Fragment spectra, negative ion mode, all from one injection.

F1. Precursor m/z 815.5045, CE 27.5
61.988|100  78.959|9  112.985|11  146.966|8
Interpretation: The ion is C41H75F3O10P-. This ion alone may not settle the call. Some main peaks are unassigned, so the spectrum may be mixed.

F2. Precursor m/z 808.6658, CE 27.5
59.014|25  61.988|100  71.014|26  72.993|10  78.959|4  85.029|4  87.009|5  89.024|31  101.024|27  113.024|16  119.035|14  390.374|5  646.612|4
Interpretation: Best ion formula, uncertain: C48H90NO8-.
Fragment ions: 646.612 = C42H80NO3-; 390.374 = C26H48NO-; 119.035 = C4H7O4-; 113.024 = C5H5O3-; 101.024 = C4H5O3-; 89.024 = C3H5O3-; 87.009 = C3H3O3-; 85.029 = C4H5O2-; 72.993 = C2HO3-; 71.014 = C3H3O2-; 59.014 = C2H3O2-

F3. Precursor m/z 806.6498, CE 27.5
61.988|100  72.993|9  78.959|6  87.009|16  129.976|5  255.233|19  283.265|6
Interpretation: No annotation.

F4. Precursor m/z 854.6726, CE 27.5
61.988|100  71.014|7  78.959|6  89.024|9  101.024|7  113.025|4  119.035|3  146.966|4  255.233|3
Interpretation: Best ion formula, uncertain: C49H92NO10-.
Fragment ions: 101.024 = C4H5O3-; 89.024 = C3H5O3-; 71.014 = C3H3O2-

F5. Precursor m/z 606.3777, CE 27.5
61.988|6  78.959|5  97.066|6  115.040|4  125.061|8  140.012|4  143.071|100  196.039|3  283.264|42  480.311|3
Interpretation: A weak lead: PE 25:1;O, C30H58NO9P, [M-H]-.
Fragment ions: 283.264 = C18H35O2-; 143.071 = C7H11O3-; 125.061 = C7H9O2-; 115.040 = C5H7O3-; 97.066 = C6H9O-; 78.959 = O3P-

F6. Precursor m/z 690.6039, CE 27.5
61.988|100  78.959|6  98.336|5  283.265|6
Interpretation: Best ion formula, uncertain: C43H80NO5-. Class: Sphingolipids. This ion alone may not settle the call.
Fragment ions: 283.265 = C18H35O2-

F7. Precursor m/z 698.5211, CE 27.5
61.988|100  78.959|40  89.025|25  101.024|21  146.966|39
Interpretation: Best ion formula, uncertain: C39H72NO9-.
Fragment ions: 101.024 = C4H5O3-; 89.025 = C3H5O3-

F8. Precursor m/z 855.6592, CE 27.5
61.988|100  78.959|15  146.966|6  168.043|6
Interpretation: Best ion formula, uncertain: C48H92N2O8P-.
Fragment ions: 168.043 = C4H11NO4P-; 78.959 = O3P-

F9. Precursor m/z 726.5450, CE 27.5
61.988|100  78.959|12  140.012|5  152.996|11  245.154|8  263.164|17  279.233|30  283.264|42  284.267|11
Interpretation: Formula candidates: C41H77NO7P-, score 0.88. If C41H77NO7P-: assigned ions: 283.264 C18H35O2-, 279.233 C18H31O2-, 263.164 C16H23O3-, 245.154 C16H21O2-, 140.012 C2H7NO4P-, 78.959 O3P-.

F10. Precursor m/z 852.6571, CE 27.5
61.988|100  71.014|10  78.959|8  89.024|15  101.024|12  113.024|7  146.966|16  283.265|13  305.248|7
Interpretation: Best ion formula, uncertain: C49H90NO10-.
Fragment ions: 305.248 = C20H33O2-; 283.265 = C18H35O2-; 113.024 = C5H5O3-; 101.024 = C4H5O3-; 89.024 = C3H5O3-; 71.014 = C3H3O2-

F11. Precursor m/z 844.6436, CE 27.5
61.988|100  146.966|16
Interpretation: Best ion formula, uncertain: C48H91ClNO8-. This ion alone may not settle the call.

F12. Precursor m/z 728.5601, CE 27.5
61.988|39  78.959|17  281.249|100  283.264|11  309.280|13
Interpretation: Best ion formula, uncertain: C41H79NO7P-. Class: Glycerophospholipids.
Fragment ions: 309.280 = C20H37O2-; 283.264 = C18H35O2-; 281.249 = C18H33O2-; 78.959 = O3P-

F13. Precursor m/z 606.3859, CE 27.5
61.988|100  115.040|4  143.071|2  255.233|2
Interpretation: Formula candidates: C30H56NO11-, score 0.83.

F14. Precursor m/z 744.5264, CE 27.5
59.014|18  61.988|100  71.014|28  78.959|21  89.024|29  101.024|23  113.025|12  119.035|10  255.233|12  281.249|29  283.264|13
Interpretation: Best ion formula, uncertain: C40H74NO11-.
Fragment ions: 283.264 = C18H35O2-; 281.249 = C18H33O2-; 119.035 = C4H7O4-; 113.025 = C5H5O3-; 101.024 = C4H5O3-; 89.024 = C3H5O3-; 71.014 = C3H3O2-; 59.014 = C2H3O2-

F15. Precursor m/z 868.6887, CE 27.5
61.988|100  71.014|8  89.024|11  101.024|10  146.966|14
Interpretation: Best ion formula, uncertain: C50H94NO10-.
Fragment ions: 101.024 = C4H5O3-; 89.024 = C3H5O3-; 71.014 = C3H3O2-

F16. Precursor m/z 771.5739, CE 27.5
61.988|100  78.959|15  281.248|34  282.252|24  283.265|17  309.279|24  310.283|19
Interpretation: The ion is C43H81NO8P-. What was isolated is the M+1 isotope of that ion.

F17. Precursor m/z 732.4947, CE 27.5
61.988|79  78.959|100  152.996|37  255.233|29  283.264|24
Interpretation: Formula candidates: C35H76NO10P2-, score 0.44.

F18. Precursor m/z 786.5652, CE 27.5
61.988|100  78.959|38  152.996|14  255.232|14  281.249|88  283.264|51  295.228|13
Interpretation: Best ion formula, uncertain: C43H81NO9P-.
Fragment ions: 295.228 = C18H31O3-; 283.264 = C18H35O2-; 281.249 = C18H33O2-; 78.959 = O3P-

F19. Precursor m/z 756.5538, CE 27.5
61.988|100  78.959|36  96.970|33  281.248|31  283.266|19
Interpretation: Formula candidates: C42H79NO8P-, score 0.70. If C42H79NO8P-: main product ions: 281.248 C18H33O2-, 96.970 H2O4P-, 78.959 O3P-.

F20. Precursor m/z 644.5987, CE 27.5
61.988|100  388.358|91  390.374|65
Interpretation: The ion is C42H78NO3-.
Fragment ions: 390.374 = C26H48NO-; 388.358 = C26H46NO-

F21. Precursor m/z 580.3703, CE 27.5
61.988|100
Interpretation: Formula candidates: C28H54NO11-, score 0.76.

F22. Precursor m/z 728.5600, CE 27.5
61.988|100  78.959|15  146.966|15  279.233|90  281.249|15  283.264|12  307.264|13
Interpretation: Best ion formula, uncertain: C41H79NO7P-.
Fragment ions: 307.264 = C20H35O2-; 283.264 = C18H35O2-; 281.249 = C18H33O2-; 279.233 = C18H31O2-; 78.959 = O3P-
